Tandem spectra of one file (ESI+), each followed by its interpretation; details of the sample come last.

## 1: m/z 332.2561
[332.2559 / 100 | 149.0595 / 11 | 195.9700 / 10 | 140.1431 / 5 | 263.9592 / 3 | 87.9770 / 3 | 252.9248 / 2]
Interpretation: The ion is C19H35NNaO2+. This ion alone may not settle the call. Eluted at 4.5 min.

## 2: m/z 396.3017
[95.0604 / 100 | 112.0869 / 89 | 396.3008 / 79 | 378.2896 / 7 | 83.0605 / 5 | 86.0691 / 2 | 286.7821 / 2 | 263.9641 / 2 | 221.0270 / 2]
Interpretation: [M+H]+ of C25H37N3O; a weak lead is CCC=CCC=CCC=CCC=CCC=CCCCC(=O)NCCc1ncc[nH]1 or something close to it. Class: Fatty Acyls. Eluted at 4.5 min.
Peak formulas, by exact mass: 396.3008 = precursor | 378.2896 = C25H36N3+ (H2O lost) | 112.0869 = C5H10N3+ | 95.0604 = C5H7N2+ | 83.0605 = C4H7N2+

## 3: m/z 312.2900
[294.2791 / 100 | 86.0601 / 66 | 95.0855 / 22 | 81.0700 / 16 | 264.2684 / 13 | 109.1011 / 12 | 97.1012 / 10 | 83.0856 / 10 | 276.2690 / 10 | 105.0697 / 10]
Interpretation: A weak lead: SPB 19:2;O2, C19H37NO2, [M+H]+. Eluted at 4.6 min.
Peak formulas, by exact mass: 294.2791 = C19H36NO+ (H2O lost) | 276.2690 = C19H34N+ (2 H2O lost) | 264.2684 = C18H34N+ (CH4O2 lost) | 109.1011 = C8H13+ | 105.0697 = C8H9+ | 97.1012 = C7H13+ | 95.0855 = C7H11+ | 86.0601 = C4H8NO+ | 83.0856 = C6H11+ | 81.0700 = C6H9+

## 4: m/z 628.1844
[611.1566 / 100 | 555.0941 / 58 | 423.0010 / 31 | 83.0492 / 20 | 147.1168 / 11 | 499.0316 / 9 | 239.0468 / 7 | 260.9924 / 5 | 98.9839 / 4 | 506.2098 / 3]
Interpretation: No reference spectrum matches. Ranked ion formulas (unconfirmed): C34H31ClN3O7+ 0.08. Neutral losses: NH3 to 611.1566. Fragments with one fitting formula: 147.1168 C11H15+, 83.0492 C5H7O+. Eluted at 4.6 min.

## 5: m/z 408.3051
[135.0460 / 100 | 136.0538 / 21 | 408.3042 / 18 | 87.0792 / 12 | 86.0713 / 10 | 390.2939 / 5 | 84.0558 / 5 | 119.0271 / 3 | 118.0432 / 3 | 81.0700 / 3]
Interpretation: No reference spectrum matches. Ranked ion formulas (unconfirmed): C23H42N3OS+ 0.84. If right, neutral C23H41N3OS, [M+H]+. Assuming C23H42N3OS+: fragment formulas: 390.2939 C23H40N3S+, 136.0538 C3H10N3OS+, 86.0713 C3H8N3+, 84.0558 C3H6N3+. Eluted at 4.7 min.

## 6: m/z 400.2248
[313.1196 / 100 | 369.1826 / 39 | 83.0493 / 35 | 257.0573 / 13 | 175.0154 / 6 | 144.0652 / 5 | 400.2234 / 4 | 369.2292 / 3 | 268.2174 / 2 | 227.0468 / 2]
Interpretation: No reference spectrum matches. Ranked ion formulas (unconfirmed): C20H35NO5P+ 0.28. Neutral losses: CH5N to 369.1826. Fragments with one fitting formula: 83.0493 C5H7O+. Eluted at 4.8 min.

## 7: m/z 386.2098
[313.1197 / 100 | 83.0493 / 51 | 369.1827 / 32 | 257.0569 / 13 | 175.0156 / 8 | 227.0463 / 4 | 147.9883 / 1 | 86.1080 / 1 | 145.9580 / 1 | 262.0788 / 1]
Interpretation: Tentative composition C19H33NO5P+. Eluted at 4.8 min.
Peak formulas, by exact mass: 369.1827 = C19H30O5P+ (NH3 lost) | 313.1197 = C15H22O5P+ (C4H11N lost) | 257.0569 = C11H14O5P+ | 175.0156 = C6H8O4P+ | 83.0493 = C5H7O+

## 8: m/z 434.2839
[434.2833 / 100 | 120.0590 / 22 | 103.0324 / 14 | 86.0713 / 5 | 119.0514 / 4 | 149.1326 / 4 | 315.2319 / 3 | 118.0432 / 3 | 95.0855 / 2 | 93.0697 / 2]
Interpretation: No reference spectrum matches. Ranked ion formulas (unconfirmed): C24H40N3O2S+ 0.31. Fragments with one fitting formula: 149.1326 C11H17+, 95.0855 C7H11+, 93.0697 C7H9+. Eluted at 4.9 min.

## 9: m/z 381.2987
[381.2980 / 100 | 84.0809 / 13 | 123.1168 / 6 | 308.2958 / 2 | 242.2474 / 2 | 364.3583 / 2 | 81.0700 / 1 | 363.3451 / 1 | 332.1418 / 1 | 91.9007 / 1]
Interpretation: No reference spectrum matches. No confident formula. Fragments with one fitting formula: 123.1168 C9H15+, 84.0809 C5H10N+, 81.0700 C6H9+. Often a marker: 84.0809 (lysine or pipecolate immonium); isomers are possible. Eluted at 4.9 min.

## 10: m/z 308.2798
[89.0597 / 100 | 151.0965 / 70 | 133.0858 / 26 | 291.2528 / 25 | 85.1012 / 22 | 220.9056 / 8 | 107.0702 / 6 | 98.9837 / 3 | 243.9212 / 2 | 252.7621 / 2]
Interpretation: [M+NH4]+ of C16H34O4; a weak lead is 2-[2-(2-decoxyethoxy)ethoxy]ethanol, CCCCCCCCCCOCCOCCOCCO or something close to it. Eluted at 5.0 min.
Peak formulas, by exact mass: 291.2528 = C16H35O4+ (NH3 lost) | 151.0965 = C6H15O4+ | 107.0702 = C4H11O3+ | 85.1012 = C6H13+
Structure candidates for C16H34O4 [M+NH4]+, most likely first: 2-[2-(2-decoxyethoxy)ethoxy]ethanol, CCCCCCCCCCOCCOCCOCCO, p=0.56 | 2-[2-[2-(8-methylnonoxy)ethoxy]ethoxy]ethanol, CC(C)CCCCCCCOCCOCCOCCO, p=0.11 | other, p=0.33

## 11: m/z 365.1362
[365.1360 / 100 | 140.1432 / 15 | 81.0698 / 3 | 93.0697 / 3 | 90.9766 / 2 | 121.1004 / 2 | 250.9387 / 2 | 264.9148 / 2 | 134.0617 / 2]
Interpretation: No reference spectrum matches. No confident formula. Fragments with one fitting formula: 140.1432 C9H18N+, 121.1004 C9H13+, 93.0697 C7H9+, 81.0698 C6H9+. Eluted at 5.1 min.

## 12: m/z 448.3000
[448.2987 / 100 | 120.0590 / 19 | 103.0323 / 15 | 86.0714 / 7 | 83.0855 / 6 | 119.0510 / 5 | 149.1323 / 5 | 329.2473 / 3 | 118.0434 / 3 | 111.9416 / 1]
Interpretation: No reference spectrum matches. Ranked ion formulas (unconfirmed): C25H42N3O2S+ 0.28. Fragments with one fitting formula: 149.1323 C11H17+, 83.0855 C6H11+. Eluted at 5.1 min.

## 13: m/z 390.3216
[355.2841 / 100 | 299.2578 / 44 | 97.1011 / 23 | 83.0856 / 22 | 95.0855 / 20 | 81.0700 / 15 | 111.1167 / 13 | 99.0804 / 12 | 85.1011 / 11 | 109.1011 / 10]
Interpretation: Likely the lipid MG 18:1;O (C21H40O5, [M+NH4]+). Eluted at 5.3 min.
Peak formulas, by exact mass: 355.2841 = C21H39O4+ (H2O + NH3 lost) | 299.2578 = C18H35O3+ (C3H9NO2 lost) | 111.1167 = C8H15+ | 109.1011 = C8H13+ | 99.0804 = C6H11O+ | 97.1011 = C7H13+ | 95.0855 = C7H11+ | 85.1011 = C6H13+ | 83.0856 = C6H11+ | 81.0700 = C6H9+

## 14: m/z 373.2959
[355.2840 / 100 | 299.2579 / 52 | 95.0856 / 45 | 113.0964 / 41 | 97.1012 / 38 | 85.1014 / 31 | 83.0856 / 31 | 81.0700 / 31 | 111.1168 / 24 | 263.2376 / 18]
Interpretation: A weak lead: MG 18:1;O, C21H40O5, [M+H]+. Eluted at 5.3 min.
Peak formulas, by exact mass: 355.2840 = C21H39O4+ (H2O lost) | 299.2579 = C18H35O3+ (C3H6O2 lost) | 263.2376 = C18H31O+ | 113.0964 = C7H13O+ | 111.1168 = C8H15+ | 97.1012 = C7H13+ | 95.0856 = C7H11+ | 85.1014 = C6H13+ | 83.0856 = C6H11+ | 81.0700 = C6H9+

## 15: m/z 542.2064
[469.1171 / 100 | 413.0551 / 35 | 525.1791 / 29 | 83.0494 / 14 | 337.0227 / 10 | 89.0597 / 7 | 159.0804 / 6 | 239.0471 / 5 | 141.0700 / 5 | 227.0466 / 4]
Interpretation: Ion C25H38NO8P2+, likely [M+NH4]+ of C25H34O8P2; structure open. Eluted at 5.3 min.
Peak formulas, by exact mass: 525.1791 = C25H35O8P2+ (NH3 lost) | 469.1171 = C21H27O8P2+ (C4H11N lost) | 413.0551 = C17H19O8P2+ | 337.0227 = C11H15O8P2+ | 239.0471 = C11H12O4P+ | 227.0466 = C10H12O4P+ | 159.0804 = C11H11O+ | 141.0700 = C11H9+ | 89.0597 = C4H9O2+ | 83.0494 = C5H7O+

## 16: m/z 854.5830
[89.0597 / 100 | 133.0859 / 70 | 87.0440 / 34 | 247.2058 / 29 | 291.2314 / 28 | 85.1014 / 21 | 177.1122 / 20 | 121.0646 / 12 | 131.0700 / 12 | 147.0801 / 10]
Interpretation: [M+NH4]+ of C43H80O15; a weak lead is CCCCCCCCCc1ccc(OCCOCCOCCOCCOCCOCCOCCOCCOCCOCCOCCOCCOCCOCCO)cc1 or something close to it. Eluted at 5.3 min.
Peak formulas, by exact mass: 291.2314 = C19H31O2+ | 247.2058 = C17H27O+ | 177.1122 = C8H17O4+ | 147.0801 = C10H11O+ | 133.0859 = C6H13O3+ | 131.0700 = C6H11O3+ | 121.0646 = C8H9O+ | 89.0597 = C4H9O2+ | 87.0440 = C4H7O2+ | 85.1014 = C6H13+
Structure candidates for C43H80O15 [M+NH4]+, most likely first: CCCCCCCCCc1ccc(OCCOCCOCCOCCOCCOCCOCCOCCOCCOCCOCCOCCOCCOCCO)cc1, p=0.33 | CCC(C)CCC(CC)c1ccc(OCCOCCOCCOCCOCCOCCOCCOCCOCCOCCOCCOCCOCCOCCO)cc1, p=0.06 | CCCCCCC(C)(C)c1ccc(OCCOCCOCCOCCOCCOCCOCCOCCOCCOCCOCCOCCOCCOCCO)cc1, p=0.04 | other, p=0.57

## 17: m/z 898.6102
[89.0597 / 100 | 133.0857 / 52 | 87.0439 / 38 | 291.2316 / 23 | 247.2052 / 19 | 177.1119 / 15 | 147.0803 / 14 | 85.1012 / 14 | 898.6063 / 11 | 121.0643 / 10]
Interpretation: [M+NH4]+ of C45H84O16; a weak lead is CCCCCCCCCc1ccc(OCCOCCOCCOCCOCCOCCOCCOCCOCCOCCOCCOCCOCCOCCOCCO)cc1 or something close to it. Eluted at 5.3 min.
Peak formulas, by exact mass: 898.6063 = precursor | 291.2316 = C19H31O2+ | 247.2052 = C17H27O+ | 177.1119 = C8H17O4+ | 147.0803 = C10H11O+ | 133.0857 = C6H13O3+ | 121.0643 = C8H9O+ | 89.0597 = C4H9O2+ | 87.0439 = C4H7O2+ | 85.1012 = C6H13+
Structure candidates for C45H84O16 [M+NH4]+, most likely first: CCCCCCCCCc1ccc(OCCOCCOCCOCCOCCOCCOCCOCCOCCOCCOCCOCCOCCOCCOCCO)cc1, p=0.39 | CCC(C)CCC(CC)c1ccc(OCCOCCOCCOCCOCCOCCOCCOCCOCCOCCOCCOCCOCCOCCOCCO)cc1, p=0.04 | other, p=0.57

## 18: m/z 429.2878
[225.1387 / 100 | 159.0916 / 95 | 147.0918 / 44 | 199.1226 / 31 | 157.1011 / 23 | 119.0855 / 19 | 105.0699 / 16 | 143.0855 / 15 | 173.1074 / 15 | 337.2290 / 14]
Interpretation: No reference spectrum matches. Ranked ion formulas (unconfirmed): C24H37N4O3+ 0.17. Fragments with one fitting formula: 173.1074 C11H13N2+, 159.0916 C10H11N2+, 157.1011 C12H13+, 147.0918 C9H11N2+, 143.0855 C11H11+, 119.0855 C9H11+, 105.0699 C8H9+. Often a marker: 159.0916 (tryptophan immonium); isomers are possible. Eluted at 5.3 min.

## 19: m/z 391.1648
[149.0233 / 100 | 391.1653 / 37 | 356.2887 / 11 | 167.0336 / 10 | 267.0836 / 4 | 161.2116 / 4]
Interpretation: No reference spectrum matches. Ranked ion formulas (unconfirmed): C23H23N2O4+ 0.08. Eluted at 5.4 min.

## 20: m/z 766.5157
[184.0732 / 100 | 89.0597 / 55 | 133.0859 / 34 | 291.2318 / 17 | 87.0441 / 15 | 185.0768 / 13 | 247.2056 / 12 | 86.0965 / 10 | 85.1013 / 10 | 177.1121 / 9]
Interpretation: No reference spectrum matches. No confident formula. Fragments with one fitting formula: 89.0597 C4H9O2+, 87.0441 C4H7O2+, 86.0965 C5H12N+, 85.1013 C6H13+. Often a marker: 89.0597 (polyethylene glycol unit); isomers are possible. Eluted at 5.4 min.

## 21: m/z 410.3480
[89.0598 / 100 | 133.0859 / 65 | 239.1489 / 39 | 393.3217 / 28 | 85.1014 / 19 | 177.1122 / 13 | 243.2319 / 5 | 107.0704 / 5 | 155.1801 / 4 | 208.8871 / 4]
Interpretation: [M+NH4]+ of C21H44O6; a weak lead is 2-[2-[2-[2-(2-undecoxyethoxy)ethoxy]ethoxy]ethoxy]ethanol, CCCCCCCCCCCOCCOCCOCCOCCOCCO or something close to it. Class: Organooxygen compounds. Eluted at 5.4 min.
Peak formulas, by exact mass: 393.3217 = C21H45O6+ (NH3 lost) | 239.1489 = C10H23O6+ | 155.1801 = C11H23+ | 107.0704 = C4H11O3+ | 85.1014 = C6H13+
Structure candidates for C21H44O6 [M+NH4]+, most likely first: 2-[2-[2-[2-(2-undecoxyethoxy)ethoxy]ethoxy]ethoxy]ethanol, CCCCCCCCCCCOCCOCCOCCOCCOCCO, p=0.66 | CC(C)CCCCCCCCOCCOCCOCCOCCOCCO, p=0.05 | other, p=0.29

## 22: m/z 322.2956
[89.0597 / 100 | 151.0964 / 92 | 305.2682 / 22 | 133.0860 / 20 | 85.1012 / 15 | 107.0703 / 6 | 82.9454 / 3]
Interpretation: [M+NH4]+ of C17H36O4; a weak lead is 2-[2-(2-undecoxyethoxy)ethoxy]ethanol, CCCCCCCCCCCOCCOCCOCCO or something close to it. Class: Organooxygen compounds. Eluted at 5.4 min.
Peak formulas, by exact mass: 305.2682 = C17H37O4+ (NH3 lost) | 151.0964 = C6H15O4+ | 107.0703 = C4H11O3+ | 85.1012 = C6H13+
Structure candidates for C17H36O4 [M+NH4]+, most likely first: 2-[2-(2-undecoxyethoxy)ethoxy]ethanol, CCCCCCCCCCCOCCOCCOCCO, p=0.69 | 2-[2-[2-(9-methyldecoxy)ethoxy]ethoxy]ethanol, CC(C)CCCCCCCCOCCOCCOCCO, p=0.07 | other, p=0.24

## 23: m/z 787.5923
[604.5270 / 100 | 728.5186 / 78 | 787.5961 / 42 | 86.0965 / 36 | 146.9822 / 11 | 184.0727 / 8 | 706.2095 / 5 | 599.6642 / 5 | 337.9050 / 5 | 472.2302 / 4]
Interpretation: Tentative composition C39H83N2O13+. This ion alone may not settle the call. Eluted at 5.4 min.
Peak formulas, by exact mass: 787.5961 = precursor | 728.5186 = C36H74NO13+ (C3H9N lost) | 86.0965 = C5H12N+

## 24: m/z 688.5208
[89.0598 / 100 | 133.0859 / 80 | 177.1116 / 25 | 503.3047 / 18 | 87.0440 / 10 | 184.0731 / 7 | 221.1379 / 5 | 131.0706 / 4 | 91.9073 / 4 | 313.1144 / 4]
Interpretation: Ion C34H74NO12+, likely [M+NH4]+ of C34H70O12; structure open. Class: Organooxygen compounds. Eluted at 5.5 min.
Peak formulas, by exact mass: 503.3047 = C22H47O12+ | 221.1379 = C10H21O5+ | 177.1116 = C8H17O4+ | 133.0859 = C6H13O3+ | 131.0706 = C6H11O3+ | 89.0598 = C4H9O2+ | 87.0440 = C4H7O2+
Structure candidates for C34H70O12 [M+NH4]+, most likely first: CCCCCCCCCCCCOCCOCCOCCOCCOCCOCCOCCOCCOCCOCCOCCO, p=0.36 | CCCCCCCCCCC(C)OCCOCCOCCOCCOCCOCCOCCOCCOCCOCCOCCO (in silico), p=0.04 | other, p=0.60

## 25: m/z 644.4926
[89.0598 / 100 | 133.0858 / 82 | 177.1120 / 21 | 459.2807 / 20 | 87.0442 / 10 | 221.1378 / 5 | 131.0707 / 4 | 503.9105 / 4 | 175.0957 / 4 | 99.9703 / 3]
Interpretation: Ion C32H70NO11+, likely [M+NH4]+ of C32H66O11; structure open. Class: Organooxygen compounds. Eluted at 5.6 min.
Peak formulas, by exact mass: 459.2807 = C20H43O11+ | 221.1378 = C10H21O5+ | 177.1120 = C8H17O4+ | 133.0858 = C6H13O3+ | 131.0707 = C6H11O3+ | 89.0598 = C4H9O2+ | 87.0442 = C4H7O2+
Structure candidates for C32H66O11 [M+NH4]+, most likely first: CCCCCCCCCCCCOCCOCCOCCOCCOCCOCCOCCOCCOCCOCCO, p=0.37 | CC(C)CC(C)CC(CC(C)C)OCCOCCOCCOCCOCCOCCOCCOCCOCCOCCO, p=0.06 | CCCCCCCCCCC(C)OCCOCCOCCOCCOCCOCCOCCOCCOCCOCCO (in silico), p=0.04 | other, p=0.53

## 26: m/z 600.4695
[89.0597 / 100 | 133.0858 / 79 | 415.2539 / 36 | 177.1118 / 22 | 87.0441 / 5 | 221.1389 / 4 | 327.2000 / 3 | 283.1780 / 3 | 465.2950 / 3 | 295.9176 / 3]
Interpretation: Likely Polidocanol, CCCCCCCCCCCCOCCOCCOCCOCCOCCOCCOCCOCCOCCO or a close isomer (C30H62O10, [M+NH4]+). Class: Organooxygen compounds. Eluted at 5.6 min.
Peak formulas, by exact mass: 415.2539 = C18H39O10+ | 177.1118 = C8H17O4+ | 133.0858 = C6H13O3+ | 89.0597 = C4H9O2+ | 87.0441 = C4H7O2+
Structure candidates for C30H62O10 [M+NH4]+, most likely first: Polidocanol, CCCCCCCCCCCCOCCOCCOCCOCCOCCOCCOCCOCCOCCO, p=0.86 | other, p=0.14

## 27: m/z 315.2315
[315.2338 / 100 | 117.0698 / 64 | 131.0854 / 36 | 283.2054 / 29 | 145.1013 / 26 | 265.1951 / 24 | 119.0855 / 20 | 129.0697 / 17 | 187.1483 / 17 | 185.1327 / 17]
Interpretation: A weak lead: FA 20:5;O methyl ester, C21H32O3, [M+H-H2O]+. Eluted at 5.6 min.
Peak formulas, by exact mass: 315.2338 = precursor | 283.2054 = C20H27O+ (CH4O lost) | 265.1951 = C20H25+ (CH6O2 lost) | 187.1483 = C14H19+ | 185.1327 = C14H17+ | 145.1013 = C11H13+ | 131.0854 = C10H11+ | 129.0697 = C10H9+ | 119.0855 = C9H11+ | 117.0698 = C9H9+

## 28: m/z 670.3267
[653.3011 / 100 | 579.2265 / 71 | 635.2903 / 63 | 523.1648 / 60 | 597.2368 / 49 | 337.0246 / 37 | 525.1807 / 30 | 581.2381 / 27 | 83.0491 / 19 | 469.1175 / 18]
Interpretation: Tentative composition C33H54NO9P2+. Eluted at 5.9 min.
Peak formulas, by exact mass: 653.3011 = C33H51O9P2+ (NH3 lost) | 635.2903 = C33H49O8P2+ (H2O + NH3 lost) | 597.2368 = C29H43O9P2+ (C4H11N lost) | 525.1807 = C25H35O8P2+ | 469.1175 = C21H27O8P2+ | 83.0491 = C5H7O+

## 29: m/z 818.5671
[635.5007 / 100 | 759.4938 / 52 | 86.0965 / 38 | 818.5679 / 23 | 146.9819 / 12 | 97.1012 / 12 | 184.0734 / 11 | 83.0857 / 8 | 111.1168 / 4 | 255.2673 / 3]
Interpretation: Ion C45H82NNaO8P+, likely [M+Na]+ of C45H82NO8P; structure open. Class: Glycerophospholipids. Eluted at 5.9 min.
Peak formulas, by exact mass: 818.5679 = precursor | 759.4938 = C42H73NaO8P+ (C3H9N lost) | 146.9819 = C2H5NaO4P+ | 111.1168 = C8H15+ | 97.1012 = C7H13+ | 86.0965 = C5H12N+ | 83.0857 = C6H11+

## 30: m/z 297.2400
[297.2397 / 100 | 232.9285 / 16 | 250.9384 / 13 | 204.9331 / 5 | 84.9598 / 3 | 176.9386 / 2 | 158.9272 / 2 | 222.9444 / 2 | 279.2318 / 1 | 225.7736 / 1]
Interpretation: Likely inorganic or metal-containing ion. Eluted at 5.9 min.

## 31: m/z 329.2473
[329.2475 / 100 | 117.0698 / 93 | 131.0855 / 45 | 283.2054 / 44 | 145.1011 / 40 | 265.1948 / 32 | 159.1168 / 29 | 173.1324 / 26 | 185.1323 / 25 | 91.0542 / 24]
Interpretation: A weak lead: FA 20:5;O ethyl ester, C22H34O3, [M+H-H2O]+. Eluted at 5.9 min.
Peak formulas, by exact mass: 329.2475 = precursor | 283.2054 = C20H27O+ (C2H6O lost) | 265.1948 = C20H25+ (C2H8O2 lost) | 185.1323 = C14H17+ | 173.1324 = C13H17+ | 159.1168 = C12H15+ | 145.1011 = C11H13+ | 131.0855 = C10H11+ | 117.0698 = C9H9+ | 91.0542 = C7H7+

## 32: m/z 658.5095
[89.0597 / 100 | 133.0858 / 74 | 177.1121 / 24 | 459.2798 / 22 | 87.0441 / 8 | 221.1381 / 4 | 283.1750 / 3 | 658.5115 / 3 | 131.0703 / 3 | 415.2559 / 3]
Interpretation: Ion C33H72NO11+, likely [M+NH4]+ of C33H68O11; structure open. Eluted at 6.0 min.
Peak formulas, by exact mass: 658.5115 = precursor | 459.2798 = C20H43O11+ | 221.1381 = C10H21O5+ | 177.1121 = C8H17O4+ | 133.0858 = C6H13O3+ | 89.0597 = C4H9O2+ | 87.0441 = C4H7O2+
Structure candidates for C33H68O11 [M+NH4]+, most likely first: C13-Alcohol-10-ethoxylate, CCCCCCCCCCCCCOCCOCCOCCOCCOCCOCCOCCOCCOCCOCCO, p=0.23 | CCCCCCCCCCCC(C)OCCOCCOCCOCCOCCOCCOCCOCCOCCOCCO, p=0.20 | CC(C)CCCCCCCCCCOCCOCCOCCOCCOCCOCCOCCOCCOCCOCCO, p=0.05 | other, p=0.52

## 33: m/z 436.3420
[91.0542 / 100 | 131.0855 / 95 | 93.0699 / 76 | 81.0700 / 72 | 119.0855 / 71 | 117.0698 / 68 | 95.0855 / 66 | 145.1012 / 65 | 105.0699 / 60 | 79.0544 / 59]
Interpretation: A weak lead: MG 23:5, C26H42O4, [M+NH4]+. Eluted at 6.0 min.
Peak formulas, by exact mass: 145.1012 = C11H13+ | 131.0855 = C10H11+ | 119.0855 = C9H11+ | 117.0698 = C9H9+ | 105.0699 = C8H9+ | 95.0855 = C7H11+ | 93.0699 = C7H9+ | 91.0542 = C7H7+ | 81.0700 = C6H9+ | 79.0544 = C6H7+

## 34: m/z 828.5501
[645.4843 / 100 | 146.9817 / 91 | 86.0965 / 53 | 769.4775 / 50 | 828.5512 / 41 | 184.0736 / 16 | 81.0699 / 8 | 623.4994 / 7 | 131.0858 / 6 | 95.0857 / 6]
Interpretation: Ion C46H80NNaO8P+, likely [M+Na]+ of C46H80NO8P; structure open. Eluted at 6.0 min.
Peak formulas, by exact mass: 828.5512 = precursor | 769.4775 = C43H71NaO8P+ (C3H9N lost) | 146.9817 = C2H5NaO4P+ | 131.0858 = C10H11+ | 95.0857 = C7H11+ | 86.0965 = C5H12N+ | 81.0699 = C6H9+

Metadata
Organism or sample type: Tunicata
MS platform: Q Exactive
Preparation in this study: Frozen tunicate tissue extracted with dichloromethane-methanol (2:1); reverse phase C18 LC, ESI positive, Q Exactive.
Study design: Didemnid tunicates were collected around Algoa Bay, extracted for untargeted LC-MS/MS. The data were used for feature-based molecular networking and GNPS ion identity networking to explore natural products across tunicate species and sites.
Extract: dichloromethane-methanol (2:1)
Method: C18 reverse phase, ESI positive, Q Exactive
Strain: Didemnum sp - Orange
Material: tunicate tissue
Dataset: IIN OSU South African Tunicate samples curated
MassIVE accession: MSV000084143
